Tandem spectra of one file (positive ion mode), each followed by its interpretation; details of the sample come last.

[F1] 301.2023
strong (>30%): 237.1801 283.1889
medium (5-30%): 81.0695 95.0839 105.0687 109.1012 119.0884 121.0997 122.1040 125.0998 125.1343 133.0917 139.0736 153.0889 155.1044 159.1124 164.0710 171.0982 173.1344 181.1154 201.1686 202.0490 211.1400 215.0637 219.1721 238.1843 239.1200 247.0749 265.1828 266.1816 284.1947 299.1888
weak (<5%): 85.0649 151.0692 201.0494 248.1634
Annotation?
Best ion formula, uncertain: C16H29O5+. This scan alone may not settle the call. Elutes at 258 s.

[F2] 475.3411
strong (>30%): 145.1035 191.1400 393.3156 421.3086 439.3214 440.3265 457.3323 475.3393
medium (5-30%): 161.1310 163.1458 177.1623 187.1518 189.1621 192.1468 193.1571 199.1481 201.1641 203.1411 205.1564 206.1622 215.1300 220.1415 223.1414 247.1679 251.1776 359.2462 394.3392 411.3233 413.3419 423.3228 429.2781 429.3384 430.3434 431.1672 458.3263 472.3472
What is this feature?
The ion is C29H47O5+. Elutes at 279 s.

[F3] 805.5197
strong (>30%): 413.2663 [C26H37O4+] 414.2694
medium (5-30%): 171.1369 [C10H19O2+] 803.5443
weak (<5%): 415.2748 805.5120 [C38H77O17+ precursor]
Annotation?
Best ion formula, uncertain: C38H77O17+. This scan alone may not settle the call. Elutes at 303 s.
Ranked candidates for C38H76O17 [M+H]+: CCCCCCCC(=O)OCCOCCOCCOCCOCCOCCOCCOCCOCCOCCOCCOCCOCCOCCOCCO, p=0.30; CCCCC(CC)C(=O)OCCOCCOCCOCCOCCOCCOCCOCCOCCOCCOCCOCCOCCOCCOCCO, p=0.08; other, p=0.62

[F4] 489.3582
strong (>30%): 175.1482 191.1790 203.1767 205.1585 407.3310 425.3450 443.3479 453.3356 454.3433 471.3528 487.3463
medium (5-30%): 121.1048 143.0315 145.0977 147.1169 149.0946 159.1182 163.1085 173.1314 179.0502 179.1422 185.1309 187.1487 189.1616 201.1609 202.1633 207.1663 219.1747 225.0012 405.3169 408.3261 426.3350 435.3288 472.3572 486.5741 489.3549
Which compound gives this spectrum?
The ion is C30H49O5+. Elutes at 292 s.

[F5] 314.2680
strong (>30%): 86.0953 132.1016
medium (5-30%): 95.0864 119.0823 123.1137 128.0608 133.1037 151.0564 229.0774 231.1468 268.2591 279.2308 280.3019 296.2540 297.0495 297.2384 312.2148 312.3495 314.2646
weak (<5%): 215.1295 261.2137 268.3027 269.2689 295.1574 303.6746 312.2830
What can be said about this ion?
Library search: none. Candidate ion formulas, none certain: C18H36NO3+, score 0.94. If right, neutral C18H35NO3, [M+H]+. Assuming C18H36NO3+: peaks explained: 279.2308 C18H31O2+, 132.1016 C6H14NO2+, 86.0953 C5H12N+. Neutral losses: H2O + NH3 to 279.2308. Elutes at 379 s.

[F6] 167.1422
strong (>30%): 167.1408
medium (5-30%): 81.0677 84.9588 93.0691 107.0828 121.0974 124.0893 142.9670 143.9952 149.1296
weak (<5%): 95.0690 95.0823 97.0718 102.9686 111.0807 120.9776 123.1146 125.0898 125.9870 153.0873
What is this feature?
C11H19O+; most likely C11H18O as [M+H]+. No structure assigned. Elutes at 250 s.

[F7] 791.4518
strong (>30%): 407.2175
medium (5-30%): 161.1353 321.2220 367.2186 395.2416 [C22H35O6+] 408.2282 [C26H32O4+•] 410.2713
weak (<5%): 182.0291 325.2573 367.0877 409.2260 459.2052 673.2769 734.2800 782.3760 791.4429 [C48H64NaO8+ precursor]
Annotation?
Best ion formula, uncertain: C48H64NaO8+. This scan alone may not settle the call. Elutes at 276 s.

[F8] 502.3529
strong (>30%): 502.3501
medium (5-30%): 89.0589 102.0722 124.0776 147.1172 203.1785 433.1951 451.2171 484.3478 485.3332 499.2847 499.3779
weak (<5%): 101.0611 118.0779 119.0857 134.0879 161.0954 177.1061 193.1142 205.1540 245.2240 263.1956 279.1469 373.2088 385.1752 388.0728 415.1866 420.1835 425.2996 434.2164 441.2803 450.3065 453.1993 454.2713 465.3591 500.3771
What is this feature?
Best ion formula, uncertain: C30H48NO5+. This scan alone may not settle the call. Elutes at 360 s.

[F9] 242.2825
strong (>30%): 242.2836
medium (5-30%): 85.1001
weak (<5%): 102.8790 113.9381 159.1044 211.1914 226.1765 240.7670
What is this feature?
Best ion formula, uncertain: C16H36N+. Elutes at 485 s.

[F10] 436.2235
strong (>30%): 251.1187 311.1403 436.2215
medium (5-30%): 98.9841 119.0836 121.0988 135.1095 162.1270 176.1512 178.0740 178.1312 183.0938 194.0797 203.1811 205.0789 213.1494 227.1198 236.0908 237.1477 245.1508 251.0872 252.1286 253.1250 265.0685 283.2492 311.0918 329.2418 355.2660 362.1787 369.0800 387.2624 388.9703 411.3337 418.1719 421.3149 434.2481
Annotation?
Best ion formula, uncertain: C25H30N3O4+. This scan alone may not settle the call. Elutes at 277 s.

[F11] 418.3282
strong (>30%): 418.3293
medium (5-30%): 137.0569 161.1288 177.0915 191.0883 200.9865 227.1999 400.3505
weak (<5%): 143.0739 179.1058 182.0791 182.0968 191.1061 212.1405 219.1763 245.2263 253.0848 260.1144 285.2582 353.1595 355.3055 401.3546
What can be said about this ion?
Best ion formula, uncertain: C26H44NO3+. This scan alone may not settle the call. Elutes at 458 s.

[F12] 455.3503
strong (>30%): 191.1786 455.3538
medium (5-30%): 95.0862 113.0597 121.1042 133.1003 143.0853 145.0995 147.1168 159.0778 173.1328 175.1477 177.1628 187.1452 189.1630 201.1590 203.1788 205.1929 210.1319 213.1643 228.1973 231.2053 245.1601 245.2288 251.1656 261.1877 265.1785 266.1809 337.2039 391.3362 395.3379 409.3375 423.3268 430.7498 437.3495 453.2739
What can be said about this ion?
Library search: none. No formula scored well. Low-mass fragments fit 147.1168 C11H15+, 143.0853 C11H11+, 133.1003 C10H13+, 113.0597 C6H9O2+. Elutes at 315 s.

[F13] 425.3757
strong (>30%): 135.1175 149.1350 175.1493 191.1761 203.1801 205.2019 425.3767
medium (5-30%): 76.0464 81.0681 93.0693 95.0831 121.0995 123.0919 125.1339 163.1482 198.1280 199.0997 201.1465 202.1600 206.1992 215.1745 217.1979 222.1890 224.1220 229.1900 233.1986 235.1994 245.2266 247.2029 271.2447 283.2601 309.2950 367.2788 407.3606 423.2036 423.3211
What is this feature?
The ion is C30H49O+. Elutes at 450 s.

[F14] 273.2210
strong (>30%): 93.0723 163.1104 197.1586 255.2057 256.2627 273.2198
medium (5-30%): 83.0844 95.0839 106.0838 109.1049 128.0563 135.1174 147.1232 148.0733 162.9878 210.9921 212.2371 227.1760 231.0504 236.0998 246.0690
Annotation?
Best ion formula, uncertain: C19H29O+. Much of the strong signal is not assigned to this ion. Elutes at 289 s.

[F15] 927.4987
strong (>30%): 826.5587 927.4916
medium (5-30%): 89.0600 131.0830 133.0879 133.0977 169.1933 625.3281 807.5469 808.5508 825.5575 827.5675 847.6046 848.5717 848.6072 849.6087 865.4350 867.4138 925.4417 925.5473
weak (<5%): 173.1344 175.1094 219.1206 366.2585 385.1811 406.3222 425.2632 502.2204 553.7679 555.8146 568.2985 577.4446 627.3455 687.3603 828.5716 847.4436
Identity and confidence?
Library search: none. No formula scored well. Low-mass fragments fit 169.1933 C12H25+, 89.0600 C4H9O2+. Elutes at 359 s.

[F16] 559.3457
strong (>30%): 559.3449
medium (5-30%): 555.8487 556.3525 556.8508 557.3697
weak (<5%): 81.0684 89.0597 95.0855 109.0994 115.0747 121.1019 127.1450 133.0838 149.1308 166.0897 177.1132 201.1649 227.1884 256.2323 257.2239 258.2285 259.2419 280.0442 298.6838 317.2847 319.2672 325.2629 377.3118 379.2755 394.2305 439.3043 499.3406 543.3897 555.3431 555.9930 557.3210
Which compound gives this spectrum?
Best ion formula, uncertain: C27H52NaO10+. Another ion of the same compound would help confirm this. Elutes at 402 s.

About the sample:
Organism or sample type: Homo sapiens
MS platform: maXis
Study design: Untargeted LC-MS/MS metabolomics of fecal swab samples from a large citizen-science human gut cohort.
Material: feces
Clinical group: unhealthy (not otherwise specified)
Extract: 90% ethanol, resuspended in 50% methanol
Dataset: AmericanGut3K dataset
